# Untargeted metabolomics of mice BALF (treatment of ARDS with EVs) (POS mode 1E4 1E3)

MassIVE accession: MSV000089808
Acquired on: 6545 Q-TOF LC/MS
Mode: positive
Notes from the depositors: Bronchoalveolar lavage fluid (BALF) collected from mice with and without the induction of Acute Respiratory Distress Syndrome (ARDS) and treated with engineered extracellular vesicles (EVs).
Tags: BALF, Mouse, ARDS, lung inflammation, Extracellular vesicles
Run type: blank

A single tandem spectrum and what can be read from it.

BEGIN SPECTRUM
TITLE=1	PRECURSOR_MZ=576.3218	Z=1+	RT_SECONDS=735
picco 61.0380: 3
picco 73.0661: 2
picco 87.0514: 3
picco 89.0243: 40 <C3H5O3+>
picco 89.0585: 6 <C4H9O2+>
picco 117.0547: 100 <C5H9O3+>
picco 117.0902: 10 <C6H13O2+>
picco 130.9938: 6
picco 133.0837: 6
picco 161.0816: 13 <C7H13O4+>
picco 168.9612: 4 <C2HO9+>
picco 205.1080: 5 <C9H17O5+>
picco 249.1333: 7 <C11H21O6+>
picco 302.8464: 2
picco 309.0828: 3
picco 311.1722: 2
picco 414.9648: 4
picco 434.1933: 7
picco 453.3381: 2
picco 566.9226: 4
picco 576.3155: 15
END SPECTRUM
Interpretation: Best ion formula, uncertain: C24H50NO14+.
Structure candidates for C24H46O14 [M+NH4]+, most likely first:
- 0.48 O=C(O)CCOCCOCCOCCOCCOCCOCCOCCOCCOCCOCCC(=O)O
- 0.52 not listed
